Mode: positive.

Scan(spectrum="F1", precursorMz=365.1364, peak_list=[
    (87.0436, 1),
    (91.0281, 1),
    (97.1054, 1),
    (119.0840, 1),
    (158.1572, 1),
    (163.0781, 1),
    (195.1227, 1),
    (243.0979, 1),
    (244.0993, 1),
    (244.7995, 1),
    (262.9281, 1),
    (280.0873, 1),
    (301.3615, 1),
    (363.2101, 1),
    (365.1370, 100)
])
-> Ion formula probably C20H22NaO5+. This scan alone may not settle the call. Elutes at 568 s.

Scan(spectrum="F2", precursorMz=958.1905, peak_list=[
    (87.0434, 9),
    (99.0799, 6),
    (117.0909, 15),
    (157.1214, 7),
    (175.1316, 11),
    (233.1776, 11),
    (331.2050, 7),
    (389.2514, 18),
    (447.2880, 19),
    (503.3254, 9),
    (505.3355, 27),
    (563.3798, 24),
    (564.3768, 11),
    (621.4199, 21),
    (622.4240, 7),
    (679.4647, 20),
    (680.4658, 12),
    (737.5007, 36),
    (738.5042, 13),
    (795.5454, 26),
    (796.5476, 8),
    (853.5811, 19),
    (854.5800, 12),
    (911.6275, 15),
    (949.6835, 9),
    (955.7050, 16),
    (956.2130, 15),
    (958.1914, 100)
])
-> Fragments with one fitting formula: 117.0909 C6H13O2+. No confident formula. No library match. Elutes at 583 s.

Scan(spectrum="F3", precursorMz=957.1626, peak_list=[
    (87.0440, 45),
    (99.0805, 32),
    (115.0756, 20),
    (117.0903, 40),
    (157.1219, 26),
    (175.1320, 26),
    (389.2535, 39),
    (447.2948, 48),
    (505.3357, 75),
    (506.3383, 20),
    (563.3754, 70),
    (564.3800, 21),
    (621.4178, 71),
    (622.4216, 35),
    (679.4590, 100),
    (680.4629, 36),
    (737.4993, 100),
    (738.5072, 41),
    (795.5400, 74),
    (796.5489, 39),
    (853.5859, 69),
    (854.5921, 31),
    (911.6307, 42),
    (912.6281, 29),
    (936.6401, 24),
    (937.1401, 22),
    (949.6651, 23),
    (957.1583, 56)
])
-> Fragments with one fitting formula: 115.0756 C6H11O2+, 99.0805 C6H11O+, 87.0440 C4H7O2+. No confident formula. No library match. Elutes at 589 s.

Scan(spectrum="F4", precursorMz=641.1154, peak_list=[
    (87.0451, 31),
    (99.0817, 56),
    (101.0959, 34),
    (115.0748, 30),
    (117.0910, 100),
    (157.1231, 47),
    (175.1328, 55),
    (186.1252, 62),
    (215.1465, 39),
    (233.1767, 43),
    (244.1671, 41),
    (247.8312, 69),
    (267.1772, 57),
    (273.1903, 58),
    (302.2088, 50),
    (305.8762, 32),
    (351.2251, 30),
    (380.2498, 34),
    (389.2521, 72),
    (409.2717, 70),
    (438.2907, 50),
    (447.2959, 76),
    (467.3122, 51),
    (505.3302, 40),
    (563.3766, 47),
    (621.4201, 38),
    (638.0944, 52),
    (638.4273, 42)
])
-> Ion formula probably C30H25O16+. This scan alone may not settle the call. Some main peaks are unassigned, so the spectrum may be mixed. Elutes at 585 s.

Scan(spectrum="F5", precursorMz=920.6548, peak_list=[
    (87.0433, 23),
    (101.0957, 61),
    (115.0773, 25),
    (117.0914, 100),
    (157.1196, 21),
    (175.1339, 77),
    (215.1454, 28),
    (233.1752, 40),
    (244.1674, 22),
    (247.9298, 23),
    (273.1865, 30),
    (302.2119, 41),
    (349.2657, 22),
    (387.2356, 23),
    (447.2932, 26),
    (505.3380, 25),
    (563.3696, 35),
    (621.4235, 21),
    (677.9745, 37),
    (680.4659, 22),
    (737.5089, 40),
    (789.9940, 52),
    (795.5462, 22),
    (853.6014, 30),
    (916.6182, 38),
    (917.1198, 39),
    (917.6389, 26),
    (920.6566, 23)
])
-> Fragments with one fitting formula: 117.0914 C6H13O2+. No confident formula. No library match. Elutes at 567 s.

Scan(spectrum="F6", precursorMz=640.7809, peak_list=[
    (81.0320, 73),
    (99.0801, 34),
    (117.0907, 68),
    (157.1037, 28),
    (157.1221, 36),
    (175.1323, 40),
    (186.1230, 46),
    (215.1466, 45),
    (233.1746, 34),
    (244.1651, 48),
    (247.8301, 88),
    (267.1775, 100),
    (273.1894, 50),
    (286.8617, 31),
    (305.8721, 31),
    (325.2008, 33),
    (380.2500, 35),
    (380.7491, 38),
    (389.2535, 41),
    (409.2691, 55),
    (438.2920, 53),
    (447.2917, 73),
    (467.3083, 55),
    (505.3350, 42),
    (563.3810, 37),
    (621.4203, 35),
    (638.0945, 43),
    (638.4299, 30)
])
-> Fragments with one fitting formula: 157.1221 C9H17O2+, 117.0907 C6H13O2+, 99.0801 C6H11O+. No confident formula. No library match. Elutes at 586 s.

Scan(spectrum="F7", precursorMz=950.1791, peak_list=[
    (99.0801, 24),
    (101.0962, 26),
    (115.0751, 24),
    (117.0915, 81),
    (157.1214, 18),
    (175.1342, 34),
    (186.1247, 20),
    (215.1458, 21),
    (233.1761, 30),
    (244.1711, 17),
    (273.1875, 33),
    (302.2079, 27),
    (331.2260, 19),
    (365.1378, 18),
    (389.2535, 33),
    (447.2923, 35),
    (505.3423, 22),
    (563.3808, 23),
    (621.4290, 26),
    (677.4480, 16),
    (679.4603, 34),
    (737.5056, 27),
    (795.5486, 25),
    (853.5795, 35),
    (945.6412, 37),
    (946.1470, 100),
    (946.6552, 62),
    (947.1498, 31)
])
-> Fragments with one fitting formula: 117.0915 C6H13O2+, 115.0751 C6H11O2+, 101.0962 C6H13O+. No confident formula. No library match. Elutes at 583 s.

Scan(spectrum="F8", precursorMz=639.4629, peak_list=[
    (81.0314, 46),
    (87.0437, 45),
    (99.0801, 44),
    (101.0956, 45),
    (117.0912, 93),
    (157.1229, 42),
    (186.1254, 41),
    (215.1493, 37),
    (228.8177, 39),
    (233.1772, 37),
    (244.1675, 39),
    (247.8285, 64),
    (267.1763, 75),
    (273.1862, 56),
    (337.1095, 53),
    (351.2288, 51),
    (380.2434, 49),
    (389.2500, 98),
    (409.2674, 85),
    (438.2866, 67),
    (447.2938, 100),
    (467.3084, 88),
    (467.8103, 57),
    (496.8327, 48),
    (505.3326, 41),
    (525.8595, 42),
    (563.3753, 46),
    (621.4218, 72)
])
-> Fragments with one fitting formula: 157.1229 C9H17O2+, 117.0912 C6H13O2+, 87.0437 C4H7O2+. No confident formula. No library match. Elutes at 585 s.

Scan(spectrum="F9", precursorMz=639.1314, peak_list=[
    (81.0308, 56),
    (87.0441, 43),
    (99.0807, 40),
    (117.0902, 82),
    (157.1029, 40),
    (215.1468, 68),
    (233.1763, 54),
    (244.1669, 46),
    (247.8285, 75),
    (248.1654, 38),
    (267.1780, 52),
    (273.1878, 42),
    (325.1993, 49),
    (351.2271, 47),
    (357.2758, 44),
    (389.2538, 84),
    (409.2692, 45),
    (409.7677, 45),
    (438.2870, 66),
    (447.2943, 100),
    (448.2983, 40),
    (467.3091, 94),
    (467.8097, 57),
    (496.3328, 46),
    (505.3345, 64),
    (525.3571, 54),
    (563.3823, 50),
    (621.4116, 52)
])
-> Fragments with one fitting formula: 99.0807 C6H11O+, 87.0441 C4H7O2+. No confident formula. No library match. Elutes at 586 s.

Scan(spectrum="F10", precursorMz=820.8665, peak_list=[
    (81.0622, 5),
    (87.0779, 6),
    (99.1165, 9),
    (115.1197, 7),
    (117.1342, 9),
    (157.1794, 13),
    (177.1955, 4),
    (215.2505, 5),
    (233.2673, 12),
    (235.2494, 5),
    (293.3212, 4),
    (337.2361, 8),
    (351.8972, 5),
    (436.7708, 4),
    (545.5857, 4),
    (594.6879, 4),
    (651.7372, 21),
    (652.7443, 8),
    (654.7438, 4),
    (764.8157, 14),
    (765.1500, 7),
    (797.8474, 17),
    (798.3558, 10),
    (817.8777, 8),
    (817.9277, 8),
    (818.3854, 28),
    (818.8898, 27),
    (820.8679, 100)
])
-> Fragments with one fitting formula: 99.1165 C7H15+. No confident formula. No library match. Elutes at 577 s.

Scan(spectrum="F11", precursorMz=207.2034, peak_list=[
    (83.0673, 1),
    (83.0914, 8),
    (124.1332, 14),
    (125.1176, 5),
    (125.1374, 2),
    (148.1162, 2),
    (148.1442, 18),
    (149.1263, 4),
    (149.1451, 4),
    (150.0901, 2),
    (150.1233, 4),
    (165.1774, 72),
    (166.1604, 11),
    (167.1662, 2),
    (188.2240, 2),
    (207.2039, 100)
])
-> Fragments with one fitting formula: 148.1442 C6H18N3O+. No confident formula. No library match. Elutes at 577 s.

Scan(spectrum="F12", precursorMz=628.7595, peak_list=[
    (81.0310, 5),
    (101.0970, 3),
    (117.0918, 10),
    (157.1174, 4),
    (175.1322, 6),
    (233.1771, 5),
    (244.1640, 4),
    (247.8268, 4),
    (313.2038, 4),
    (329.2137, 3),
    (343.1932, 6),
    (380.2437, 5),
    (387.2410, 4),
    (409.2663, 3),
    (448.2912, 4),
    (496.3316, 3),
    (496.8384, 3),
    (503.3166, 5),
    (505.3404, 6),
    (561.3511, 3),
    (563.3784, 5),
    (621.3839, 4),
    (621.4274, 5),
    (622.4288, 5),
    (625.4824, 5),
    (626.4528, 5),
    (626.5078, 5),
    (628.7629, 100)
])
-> Reads as inorganic or metal-containing ion. This scan alone may not settle the call. Confidence 0.52. Elutes at 568 s.

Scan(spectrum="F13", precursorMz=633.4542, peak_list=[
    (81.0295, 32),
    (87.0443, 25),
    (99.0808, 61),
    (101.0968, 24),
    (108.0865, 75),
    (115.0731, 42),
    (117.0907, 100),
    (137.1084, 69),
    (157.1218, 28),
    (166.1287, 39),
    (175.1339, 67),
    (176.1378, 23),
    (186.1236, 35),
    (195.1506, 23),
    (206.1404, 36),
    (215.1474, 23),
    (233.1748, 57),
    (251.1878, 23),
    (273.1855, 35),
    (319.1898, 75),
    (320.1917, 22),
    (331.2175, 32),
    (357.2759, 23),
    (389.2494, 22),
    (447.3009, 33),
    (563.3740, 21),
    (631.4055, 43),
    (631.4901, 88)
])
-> Fragments with one fitting formula: 101.0968 C6H13O+, 99.0808 C6H11O+, 87.0443 C4H7O2+. No confident formula. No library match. Elutes at 586 s.

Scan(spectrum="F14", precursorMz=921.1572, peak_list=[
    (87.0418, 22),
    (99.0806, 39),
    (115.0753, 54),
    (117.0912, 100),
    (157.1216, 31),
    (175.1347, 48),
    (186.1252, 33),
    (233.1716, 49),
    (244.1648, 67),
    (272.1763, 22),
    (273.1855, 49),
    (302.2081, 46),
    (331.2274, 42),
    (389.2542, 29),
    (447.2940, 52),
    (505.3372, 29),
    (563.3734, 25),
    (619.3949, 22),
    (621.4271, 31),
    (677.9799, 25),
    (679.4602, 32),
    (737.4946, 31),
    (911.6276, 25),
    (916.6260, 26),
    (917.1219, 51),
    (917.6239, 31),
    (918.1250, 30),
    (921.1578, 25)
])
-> Fragments with one fitting formula: 117.0912 C6H13O2+, 115.0753 C6H11O2+, 99.0806 C6H11O+. No confident formula. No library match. Elutes at 568 s.

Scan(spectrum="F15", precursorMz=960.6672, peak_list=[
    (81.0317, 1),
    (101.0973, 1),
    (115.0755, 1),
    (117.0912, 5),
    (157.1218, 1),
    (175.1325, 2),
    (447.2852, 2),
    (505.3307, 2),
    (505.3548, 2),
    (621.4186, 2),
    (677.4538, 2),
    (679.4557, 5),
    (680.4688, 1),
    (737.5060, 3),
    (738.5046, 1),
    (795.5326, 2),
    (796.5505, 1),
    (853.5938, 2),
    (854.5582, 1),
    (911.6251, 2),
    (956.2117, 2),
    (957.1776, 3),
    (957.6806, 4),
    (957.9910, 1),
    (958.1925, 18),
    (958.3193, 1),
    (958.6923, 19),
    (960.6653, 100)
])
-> Fragments with one fitting formula: 117.0912 C6H13O2+, 115.0755 C6H11O2+. No confident formula. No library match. Elutes at 581 s.

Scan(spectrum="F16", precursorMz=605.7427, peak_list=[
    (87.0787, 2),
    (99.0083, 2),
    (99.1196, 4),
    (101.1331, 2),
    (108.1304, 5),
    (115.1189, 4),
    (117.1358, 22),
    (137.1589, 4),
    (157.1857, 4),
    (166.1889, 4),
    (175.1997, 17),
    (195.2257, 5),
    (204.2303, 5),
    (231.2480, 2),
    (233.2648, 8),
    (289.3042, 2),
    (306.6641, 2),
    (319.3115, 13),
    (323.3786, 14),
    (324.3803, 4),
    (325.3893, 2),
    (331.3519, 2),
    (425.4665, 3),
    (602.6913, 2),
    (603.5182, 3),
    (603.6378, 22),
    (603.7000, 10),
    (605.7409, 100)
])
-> Fragments with one fitting formula: 101.1331 C7H17+, 99.0083 C4H3O3+. No confident formula. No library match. Elutes at 572 s.

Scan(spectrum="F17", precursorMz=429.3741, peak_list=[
    (83.0861, 7, "C6H11+"),
    (85.1032, 6),
    (95.0872, 4),
    (109.1040, 5),
    (121.1007, 7, "C9H13+"),
    (122.1032, 4),
    (137.0933, 8),
    (149.0918, 3),
    (163.1140, 7),
    (164.0828, 10, "C10H12O2+•"),
    (164.1158, 4),
    (165.0665, 7),
    (165.0908, 88, "C10H13O2+"),
    (166.0948, 23),
    (173.1023, 4),
    (177.0910, 13, "C11H13O2+"),
    (191.1050, 14),
    (201.1186, 4),
    (203.1089, 3),
    (205.1219, 18, "C13H17O2+"),
    (219.1380, 7, "C14H19O2+"),
    (233.1857, 3),
    (262.1919, 3),
    (275.2029, 4),
    (303.2206, 3),
    (427.2176, 4),
    (427.3083, 66),
    (429.3752, 100, "precursor")
])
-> The ion is C29H49O2+. This scan alone may not settle the call. Confidence 0.97. Elutes at 581 s.

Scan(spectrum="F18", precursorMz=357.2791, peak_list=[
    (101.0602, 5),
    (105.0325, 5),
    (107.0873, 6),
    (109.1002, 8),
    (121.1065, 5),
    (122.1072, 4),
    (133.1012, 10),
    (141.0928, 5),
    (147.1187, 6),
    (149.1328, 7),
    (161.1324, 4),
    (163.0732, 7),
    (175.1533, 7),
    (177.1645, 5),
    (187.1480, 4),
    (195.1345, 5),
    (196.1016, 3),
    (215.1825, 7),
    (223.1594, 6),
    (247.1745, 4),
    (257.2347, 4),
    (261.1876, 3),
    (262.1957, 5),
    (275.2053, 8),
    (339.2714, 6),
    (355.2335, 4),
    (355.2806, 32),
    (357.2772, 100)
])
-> The ion is C24H37O2+. Elutes at 581 s.

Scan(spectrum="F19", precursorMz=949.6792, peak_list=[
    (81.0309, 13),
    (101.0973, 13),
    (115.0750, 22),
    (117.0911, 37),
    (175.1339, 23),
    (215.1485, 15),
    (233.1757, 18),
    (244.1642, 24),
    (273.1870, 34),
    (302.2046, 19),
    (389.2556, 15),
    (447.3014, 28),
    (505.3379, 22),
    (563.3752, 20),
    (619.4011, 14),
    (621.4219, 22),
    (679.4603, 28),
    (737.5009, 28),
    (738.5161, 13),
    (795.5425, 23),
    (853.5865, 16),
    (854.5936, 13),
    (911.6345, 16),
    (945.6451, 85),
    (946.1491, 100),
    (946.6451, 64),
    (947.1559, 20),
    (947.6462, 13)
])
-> Fragments with one fitting formula: 117.0911 C6H13O2+. No confident formula. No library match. Elutes at 583 s.

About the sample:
Species: Homo sapiens
Acquired on: maXis
Material: feces
Title: Danone fermentation study
Keywords: fecal, fermentation, fermented foods
Repository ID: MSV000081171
